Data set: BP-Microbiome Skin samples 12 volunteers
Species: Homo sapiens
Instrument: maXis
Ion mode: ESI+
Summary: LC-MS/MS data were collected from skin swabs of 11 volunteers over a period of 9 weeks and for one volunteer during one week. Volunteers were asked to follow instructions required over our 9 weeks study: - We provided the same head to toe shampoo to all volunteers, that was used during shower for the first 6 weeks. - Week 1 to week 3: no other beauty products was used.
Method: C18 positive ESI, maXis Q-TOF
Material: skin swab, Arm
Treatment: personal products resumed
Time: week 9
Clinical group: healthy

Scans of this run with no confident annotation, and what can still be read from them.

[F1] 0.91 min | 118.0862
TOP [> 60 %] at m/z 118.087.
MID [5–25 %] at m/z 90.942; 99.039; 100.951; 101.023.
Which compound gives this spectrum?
Tentative composition C5H12NO2+.

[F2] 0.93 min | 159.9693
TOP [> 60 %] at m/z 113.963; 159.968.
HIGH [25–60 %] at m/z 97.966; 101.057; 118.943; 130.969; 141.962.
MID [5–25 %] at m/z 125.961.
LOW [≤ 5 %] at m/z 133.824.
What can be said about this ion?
Tentative composition C4H2NO4S+. This scan alone may not settle the call.

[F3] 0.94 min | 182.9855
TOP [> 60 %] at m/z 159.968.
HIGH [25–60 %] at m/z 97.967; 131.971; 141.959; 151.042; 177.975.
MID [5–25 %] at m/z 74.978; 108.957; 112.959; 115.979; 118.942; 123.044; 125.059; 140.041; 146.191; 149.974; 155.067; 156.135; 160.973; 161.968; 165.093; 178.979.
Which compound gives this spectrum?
Reads as inorganic or metal-containing ion. This scan alone may not settle the call. Estimated probability 0.78.

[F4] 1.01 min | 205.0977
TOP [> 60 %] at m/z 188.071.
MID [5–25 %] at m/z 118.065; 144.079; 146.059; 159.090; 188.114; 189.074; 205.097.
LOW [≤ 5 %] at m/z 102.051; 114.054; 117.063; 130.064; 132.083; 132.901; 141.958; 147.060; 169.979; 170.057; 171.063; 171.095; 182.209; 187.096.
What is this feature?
Likely Tryptophan, NC(Cc1c[nH]c2ccccc12)C(=O)O (C11H12N2O2, [M+H]+). Class: Indoles and derivatives. This scan alone may not settle the call. Estimated probability 0.87.
Peak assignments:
  m/z 118.065 C8H8N+ loss of C3H5NO2
  m/z 144.079 C10H10N+ loss of CH3NO2
  m/z 146.059 C9H8NO+ loss of C2H5NO
  m/z 159.090 C10H11N2+ tryptophan immonium
  m/z 188.071 C11H10NO2+ loss of NH3
  m/z 205.097 precursor
Candidates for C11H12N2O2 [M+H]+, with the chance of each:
  Tryptophan, NC(Cc1c[nH]c2ccccc12)C(=O)O 87%
  other 13%

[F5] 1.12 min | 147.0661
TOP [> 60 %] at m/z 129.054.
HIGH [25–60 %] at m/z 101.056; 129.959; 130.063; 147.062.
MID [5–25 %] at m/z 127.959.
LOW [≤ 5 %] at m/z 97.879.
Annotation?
C6H11O4+; most likely C6H10O4 as [M+H]+. No structure assigned. Estimated probability 0.90.
Peak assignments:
  m/z 129.054 C6H9O3+ loss of H2O
Candidates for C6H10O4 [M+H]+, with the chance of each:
  2-Methylglutaric acid, CC(CCC(=O)O)C(=O)O 18%
  adipic acid, O=C(O)CCCCC(=O)O 13%
  2,3-dimethylsuccinic acid, CC(C(=O)O)C(C)C(=O)O 10%
  Monomethyl glutaric acid, COC(=O)CCCC(=O)O 8%
  3-Methylglutaric acid, CC(CC(=O)O)CC(=O)O 7%
  other 44%

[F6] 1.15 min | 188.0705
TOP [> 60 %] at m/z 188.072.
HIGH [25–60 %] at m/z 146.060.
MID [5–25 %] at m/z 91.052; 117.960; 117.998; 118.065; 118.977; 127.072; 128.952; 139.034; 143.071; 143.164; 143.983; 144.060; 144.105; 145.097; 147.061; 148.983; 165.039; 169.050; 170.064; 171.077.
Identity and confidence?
Composition C11H10NO2+; not identified further.

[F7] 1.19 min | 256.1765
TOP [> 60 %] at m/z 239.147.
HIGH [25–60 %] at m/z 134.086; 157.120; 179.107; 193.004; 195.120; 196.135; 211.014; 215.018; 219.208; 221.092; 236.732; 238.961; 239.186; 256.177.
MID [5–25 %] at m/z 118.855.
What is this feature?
Composition C10H26NO6+; not identified further. This scan alone may not settle the call. Some main peaks are unassigned, so the spectrum may be mixed.

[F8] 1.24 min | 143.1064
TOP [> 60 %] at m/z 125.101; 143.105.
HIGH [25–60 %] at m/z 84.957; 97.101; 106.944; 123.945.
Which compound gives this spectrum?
C8H15O2+; most likely C8H14O2 as [M+H]+. No structure assigned.

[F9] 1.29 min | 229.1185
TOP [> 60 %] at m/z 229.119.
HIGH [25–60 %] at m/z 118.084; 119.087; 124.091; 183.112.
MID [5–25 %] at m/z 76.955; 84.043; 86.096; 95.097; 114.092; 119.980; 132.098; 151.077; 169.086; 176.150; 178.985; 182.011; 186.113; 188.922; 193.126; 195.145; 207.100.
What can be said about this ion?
Composition C10H17N2O4+; not identified further. This scan alone may not settle the call.

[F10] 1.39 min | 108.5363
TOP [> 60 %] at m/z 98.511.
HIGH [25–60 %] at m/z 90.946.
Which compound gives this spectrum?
Reads as inorganic or metal-containing ion. This scan alone may not settle the call. Estimated probability 0.78.

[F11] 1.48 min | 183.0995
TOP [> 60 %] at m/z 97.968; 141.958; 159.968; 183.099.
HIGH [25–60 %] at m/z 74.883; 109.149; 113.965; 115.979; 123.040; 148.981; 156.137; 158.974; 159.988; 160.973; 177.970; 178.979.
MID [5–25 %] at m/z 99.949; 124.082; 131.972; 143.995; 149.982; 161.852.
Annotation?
Reads as inorganic or metal-containing ion. This scan alone may not settle the call. Estimated probability 0.70.

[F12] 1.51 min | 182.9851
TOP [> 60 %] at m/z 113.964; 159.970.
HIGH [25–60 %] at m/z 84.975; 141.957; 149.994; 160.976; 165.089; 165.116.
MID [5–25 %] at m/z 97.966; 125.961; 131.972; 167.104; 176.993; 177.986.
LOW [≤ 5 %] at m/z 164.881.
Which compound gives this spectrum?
Reads as inorganic or metal-containing ion. This scan alone may not settle the call. Estimated probability 0.78.

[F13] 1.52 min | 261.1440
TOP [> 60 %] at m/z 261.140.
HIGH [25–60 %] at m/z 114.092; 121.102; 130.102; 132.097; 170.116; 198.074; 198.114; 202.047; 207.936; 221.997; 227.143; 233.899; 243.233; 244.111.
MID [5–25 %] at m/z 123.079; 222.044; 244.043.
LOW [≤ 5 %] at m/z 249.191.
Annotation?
By mass alone: 121.102 C9H13+, 114.092 C6H12NO+.

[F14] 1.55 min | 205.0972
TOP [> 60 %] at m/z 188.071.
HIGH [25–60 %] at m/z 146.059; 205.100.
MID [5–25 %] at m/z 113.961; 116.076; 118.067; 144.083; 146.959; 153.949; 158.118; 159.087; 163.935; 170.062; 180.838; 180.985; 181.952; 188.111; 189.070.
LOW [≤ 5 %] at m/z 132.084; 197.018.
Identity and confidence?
Likely Tryptophan, NC(Cc1c[nH]c2ccccc12)C(=O)O (C11H12N2O2, [M+H]+). Class: Indoles and derivatives. This scan alone may not settle the call. Estimated probability 0.72.
Peak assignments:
  m/z 146.059 C9H8NO+ loss of C2H5NO
  m/z 188.071 C11H10NO2+ loss of NH3
Candidates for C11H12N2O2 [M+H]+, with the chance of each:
  Tryptophan, NC(Cc1c[nH]c2ccccc12)C(=O)O 72%
  other 28%

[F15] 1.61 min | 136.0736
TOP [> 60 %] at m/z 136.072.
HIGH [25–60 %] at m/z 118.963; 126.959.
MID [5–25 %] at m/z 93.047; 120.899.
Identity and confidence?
Composition C6H11NNaO+; not identified further. This ion alone may not settle the call.

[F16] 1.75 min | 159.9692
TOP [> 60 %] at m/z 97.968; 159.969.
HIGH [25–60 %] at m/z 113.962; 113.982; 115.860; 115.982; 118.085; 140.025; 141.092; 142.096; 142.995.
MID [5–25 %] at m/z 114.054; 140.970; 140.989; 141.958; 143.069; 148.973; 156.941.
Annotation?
Tentative composition C4H2NO4S+. This scan alone may not settle the call.

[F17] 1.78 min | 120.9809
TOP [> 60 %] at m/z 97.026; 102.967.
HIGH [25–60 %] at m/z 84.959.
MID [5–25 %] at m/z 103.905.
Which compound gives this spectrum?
Reads as inorganic or metal-containing ion. Estimated probability 0.80.

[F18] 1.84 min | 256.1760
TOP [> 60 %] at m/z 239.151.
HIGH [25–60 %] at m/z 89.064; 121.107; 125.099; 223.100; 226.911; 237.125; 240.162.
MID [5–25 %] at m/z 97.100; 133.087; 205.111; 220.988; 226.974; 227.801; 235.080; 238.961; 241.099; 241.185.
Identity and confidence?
Composition C10H26NO6+; not identified further. This scan alone may not settle the call. Some main peaks are unassigned, so the spectrum may be mixed.

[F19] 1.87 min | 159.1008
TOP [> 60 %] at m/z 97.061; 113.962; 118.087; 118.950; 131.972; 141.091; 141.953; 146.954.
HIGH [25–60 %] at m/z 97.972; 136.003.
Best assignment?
Composition C8H15O3+; not identified further. This scan alone may not settle the call. Some main peaks are unassigned, so the spectrum may be mixed.

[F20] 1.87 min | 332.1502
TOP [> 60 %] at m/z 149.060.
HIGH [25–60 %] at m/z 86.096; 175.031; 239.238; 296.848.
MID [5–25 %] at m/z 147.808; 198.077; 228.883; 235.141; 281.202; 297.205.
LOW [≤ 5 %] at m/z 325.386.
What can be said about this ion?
Tentative composition C18H22NO5+.

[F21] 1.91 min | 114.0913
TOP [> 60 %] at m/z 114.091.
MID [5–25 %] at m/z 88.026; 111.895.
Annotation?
Tentative composition C6H12NO+. This ion alone may not settle the call.

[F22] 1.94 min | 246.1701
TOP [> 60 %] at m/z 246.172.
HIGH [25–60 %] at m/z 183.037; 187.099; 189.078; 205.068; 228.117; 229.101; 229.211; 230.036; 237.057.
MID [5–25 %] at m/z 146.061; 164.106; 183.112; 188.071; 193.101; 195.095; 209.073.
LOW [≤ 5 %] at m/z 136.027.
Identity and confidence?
Tentative composition C12H24NO4+. This scan alone may not settle the call. Some main peaks are unassigned, so the spectrum may be mixed.
